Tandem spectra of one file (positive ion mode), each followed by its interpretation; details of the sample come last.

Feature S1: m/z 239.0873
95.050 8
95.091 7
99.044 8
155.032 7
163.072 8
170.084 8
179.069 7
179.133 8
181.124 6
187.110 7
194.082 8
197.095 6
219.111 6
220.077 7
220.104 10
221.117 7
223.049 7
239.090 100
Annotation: Ion formula probably C10H16NaO5+. This ion alone may not settle the call. It comes off at 2.8 min.

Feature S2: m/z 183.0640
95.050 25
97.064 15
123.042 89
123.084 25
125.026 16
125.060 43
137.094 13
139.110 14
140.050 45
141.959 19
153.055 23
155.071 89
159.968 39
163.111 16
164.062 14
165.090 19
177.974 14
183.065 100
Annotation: Likely formula C9H10O4 ([M+H]+, ion C9H11O4+). It comes off at 2.7 min.

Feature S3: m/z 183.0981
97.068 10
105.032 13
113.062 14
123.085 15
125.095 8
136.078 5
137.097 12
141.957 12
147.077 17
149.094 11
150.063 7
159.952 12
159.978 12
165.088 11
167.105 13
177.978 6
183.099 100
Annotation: Ion formula probably C8H16NaO3+. This ion alone may not settle the call. It comes off at 2.7 min.

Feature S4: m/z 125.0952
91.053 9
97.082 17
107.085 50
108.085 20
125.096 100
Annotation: Likely formula C8H12O ([M+H]+, ion C8H13O+). It comes off at 2.6 min.
Peak formulas, by exact mass: 91.053 C7H7+ loss of CH6O; 107.085 C8H11+ loss of H2O; 125.096 C8H13O+ precursor

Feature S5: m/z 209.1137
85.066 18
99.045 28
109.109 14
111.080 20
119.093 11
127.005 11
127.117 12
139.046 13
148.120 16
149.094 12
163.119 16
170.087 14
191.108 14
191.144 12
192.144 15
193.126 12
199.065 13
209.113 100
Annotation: Ion formula probably C10H18NaO3+. The call may need more than this one scan. Some main peaks are unassigned, so the spectrum may be mixed. It comes off at 2.7 min.

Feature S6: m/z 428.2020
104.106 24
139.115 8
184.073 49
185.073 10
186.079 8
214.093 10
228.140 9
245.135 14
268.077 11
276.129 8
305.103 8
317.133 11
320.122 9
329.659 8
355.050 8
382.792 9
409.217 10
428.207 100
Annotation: A weak lead: LPC 9:1;O2, C17H34NO9P, [M+H]+. A better scan would help confirm this. It comes off at 2.6 min.
Peak formulas, by exact mass: 104.106 C5H14NO+; 184.073 C5H15NO4P+; 228.140 C15H18NO+; 305.103 C9H22O9P+; 317.133 C11H26O8P+; 428.207 C17H35NO9P+ precursor

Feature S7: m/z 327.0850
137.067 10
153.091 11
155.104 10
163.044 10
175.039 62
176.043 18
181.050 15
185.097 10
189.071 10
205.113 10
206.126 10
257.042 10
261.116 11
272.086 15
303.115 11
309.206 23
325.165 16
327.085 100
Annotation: Ion formula probably C18H15O6+. A better scan would help confirm this. It comes off at 2.7 min.

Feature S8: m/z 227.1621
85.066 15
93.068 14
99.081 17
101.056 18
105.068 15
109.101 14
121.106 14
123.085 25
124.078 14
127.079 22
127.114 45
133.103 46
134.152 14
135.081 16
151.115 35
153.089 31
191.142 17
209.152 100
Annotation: The ion is C13H23O3+. A better scan would help confirm this. Some main peaks are unassigned, so the spectrum may be mixed. It comes off at 2.7 min.

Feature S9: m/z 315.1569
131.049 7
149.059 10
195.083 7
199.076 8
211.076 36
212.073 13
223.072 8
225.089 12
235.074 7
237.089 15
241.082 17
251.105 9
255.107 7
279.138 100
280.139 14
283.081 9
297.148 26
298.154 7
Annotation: Ion formula probably C19H23O4+. It comes off at 2.8 min.
Peak formulas, by exact mass: 131.049 C9H7O+; 149.059 C9H9O2+; 199.076 C13H11O2+; 211.076 C14H11O2+; 225.089 C15H13O2+ loss of C4H10O2; 235.074 C16H11O2+ loss of C3H12O2; 237.089 C16H13O2+ loss of C3H10O2; 251.105 C17H15O2+ loss of C2H8O2; 279.138 C19H19O2+ loss of 2 H2O; 297.148 C19H21O3+ loss of H2O

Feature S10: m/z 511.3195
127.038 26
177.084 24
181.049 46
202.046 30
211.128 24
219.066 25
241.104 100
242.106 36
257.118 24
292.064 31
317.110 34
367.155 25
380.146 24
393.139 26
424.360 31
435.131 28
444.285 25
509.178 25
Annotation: Ion formula probably C26H48NaO8+. A better scan would help confirm this. It comes off at 2.8 min.

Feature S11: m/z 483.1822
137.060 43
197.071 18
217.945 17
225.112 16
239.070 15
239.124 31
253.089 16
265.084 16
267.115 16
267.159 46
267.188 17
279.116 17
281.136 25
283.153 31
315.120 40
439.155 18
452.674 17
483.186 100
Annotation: Likely formula C21H32O11 ([M+Na]+, ion C21H32NaO11+). This ion alone may not settle the call. It comes off at 2.6 min.
Peak formulas, by exact mass: 137.060 C8H9O2+; 239.124 C11H20NaO4+; 253.089 C16H13O3+; 439.155 C19H28NaO10+ loss of C2H4O; 483.186 C21H32NaO11+ precursor

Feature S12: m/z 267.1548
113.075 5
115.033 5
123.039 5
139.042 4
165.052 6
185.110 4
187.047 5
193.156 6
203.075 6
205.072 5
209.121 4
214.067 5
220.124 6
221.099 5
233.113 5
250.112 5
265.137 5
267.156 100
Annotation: Ion formula probably C13H24NaO4+. A better scan would help confirm this. It comes off at 2.6 min.

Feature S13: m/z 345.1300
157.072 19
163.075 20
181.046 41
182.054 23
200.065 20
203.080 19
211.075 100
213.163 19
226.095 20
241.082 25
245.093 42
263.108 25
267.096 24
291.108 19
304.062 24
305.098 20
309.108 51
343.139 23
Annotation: Ion formula probably C19H21O6+. A better scan would help confirm this. Some main peaks are unassigned, so the spectrum may be mixed. It comes off at 2.7 min.

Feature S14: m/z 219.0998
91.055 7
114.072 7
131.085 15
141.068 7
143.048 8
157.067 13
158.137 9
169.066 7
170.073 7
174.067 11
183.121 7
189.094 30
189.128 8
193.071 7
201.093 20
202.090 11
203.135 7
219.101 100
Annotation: Ion formula probably C13H15O3+. It comes off at 2.7 min.

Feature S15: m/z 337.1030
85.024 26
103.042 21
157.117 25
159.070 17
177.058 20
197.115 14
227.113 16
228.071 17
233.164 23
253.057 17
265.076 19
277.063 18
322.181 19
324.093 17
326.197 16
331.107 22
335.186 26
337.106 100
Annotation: Ion formula probably C18H18NaO5+. This ion alone may not settle the call. Some main peaks are unassigned, so the spectrum may be mixed. It comes off at 2.6 min.

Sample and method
Acquired on: maXis
Method: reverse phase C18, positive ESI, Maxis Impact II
Run type: blank
Study: Lululemon clothes study
Accession: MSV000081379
